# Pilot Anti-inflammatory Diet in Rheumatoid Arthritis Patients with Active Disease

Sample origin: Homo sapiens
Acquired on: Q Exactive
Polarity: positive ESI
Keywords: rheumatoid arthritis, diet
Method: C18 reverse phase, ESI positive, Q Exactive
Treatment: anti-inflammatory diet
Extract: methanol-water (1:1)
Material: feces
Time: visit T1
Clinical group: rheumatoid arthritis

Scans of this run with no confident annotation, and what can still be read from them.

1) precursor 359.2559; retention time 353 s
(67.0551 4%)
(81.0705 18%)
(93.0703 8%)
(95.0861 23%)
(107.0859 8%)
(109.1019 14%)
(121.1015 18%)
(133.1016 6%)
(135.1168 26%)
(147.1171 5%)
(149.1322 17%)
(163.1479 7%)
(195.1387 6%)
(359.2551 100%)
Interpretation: Tentative composition C21H36NaO3+. Another ion of the same compound would help confirm this. Estimated probability 0.64.

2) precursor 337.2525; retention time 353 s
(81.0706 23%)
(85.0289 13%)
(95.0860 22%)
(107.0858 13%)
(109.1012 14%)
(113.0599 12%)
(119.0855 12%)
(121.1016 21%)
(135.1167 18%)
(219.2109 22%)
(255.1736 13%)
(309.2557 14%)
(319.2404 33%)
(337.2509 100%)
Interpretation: Small ions: 135.1167 C10H15+, 121.1016 C9H13+, 109.1012 C8H13+, 95.0860 C7H11+, 81.0706 C6H9+.

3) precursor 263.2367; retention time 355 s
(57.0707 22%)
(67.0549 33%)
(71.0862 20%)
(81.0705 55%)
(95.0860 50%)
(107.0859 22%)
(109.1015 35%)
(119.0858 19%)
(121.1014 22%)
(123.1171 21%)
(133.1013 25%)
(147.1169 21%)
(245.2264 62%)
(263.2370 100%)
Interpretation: Losses from the precursor: H2O to 245.2264. Fragment formulas: 245.2264 C18H29+, 81.0705 C6H9+. Composition C18H31O+; not identified further. Likely class: Fatty Acyls. Estimated probability 1.00.

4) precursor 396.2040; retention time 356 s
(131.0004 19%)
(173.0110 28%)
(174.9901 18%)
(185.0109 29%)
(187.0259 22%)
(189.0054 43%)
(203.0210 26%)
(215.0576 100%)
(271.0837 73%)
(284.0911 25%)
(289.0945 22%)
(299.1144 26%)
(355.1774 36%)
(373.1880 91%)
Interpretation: Likely metal adduct ion. Estimated probability 0.60.

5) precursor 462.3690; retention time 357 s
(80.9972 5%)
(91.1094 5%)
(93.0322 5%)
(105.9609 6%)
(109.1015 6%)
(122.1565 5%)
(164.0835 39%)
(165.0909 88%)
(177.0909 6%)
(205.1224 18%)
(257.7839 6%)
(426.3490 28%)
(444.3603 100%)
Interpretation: Losses from the precursor: H2O to 444.3603, 2 H2O to 426.3490. Ranked ion formulas (unconfirmed): C27H48N3O3+ (score 0.88, explains 83%); C25H53NO4P+ (score 0.10, explains 78%). If right, neutral C27H47N3O3, [M+H]+. Assuming C27H48N3O3+: assigned ions: 444.3603 C27H46N3O2+, 426.3490 C27H44N3O+, 205.1224 C13H17O2+, 177.0909 C11H13O2+, 165.0909 C10H13O2+, 109.1015 C8H13+.

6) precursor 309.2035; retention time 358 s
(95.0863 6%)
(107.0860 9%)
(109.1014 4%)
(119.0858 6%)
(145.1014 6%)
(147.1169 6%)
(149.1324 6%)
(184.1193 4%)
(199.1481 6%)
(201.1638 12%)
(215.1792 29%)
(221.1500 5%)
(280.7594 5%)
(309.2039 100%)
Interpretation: Likely 2,2,4-Trimethyl-1,3-pentadienol diisobutyrate, CC(C)C(=O)OCC(C)(C)C(OC(=O)C(C)C)C(C)C (C16H30O4, [M+Na]+). Another ion of the same compound would help confirm this. Estimated probability 0.75.

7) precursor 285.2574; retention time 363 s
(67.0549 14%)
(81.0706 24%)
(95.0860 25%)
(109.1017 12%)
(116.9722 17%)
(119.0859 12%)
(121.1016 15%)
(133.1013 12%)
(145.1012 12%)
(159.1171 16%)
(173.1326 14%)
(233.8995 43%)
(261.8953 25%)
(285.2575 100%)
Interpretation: Fragment formulas: 159.1171 C12H15+, 121.1016 C9H13+, 95.0860 C7H11+, 81.0706 C6H9+. Composition C21H33+; not identified further. Estimated probability 0.90.

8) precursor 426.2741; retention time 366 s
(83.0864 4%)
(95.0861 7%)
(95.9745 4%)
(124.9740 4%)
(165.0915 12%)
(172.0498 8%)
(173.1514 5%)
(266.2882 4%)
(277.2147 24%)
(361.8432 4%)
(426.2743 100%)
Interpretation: Small ions: 165.0915 C10H13O2+, 95.0861 C7H11+.
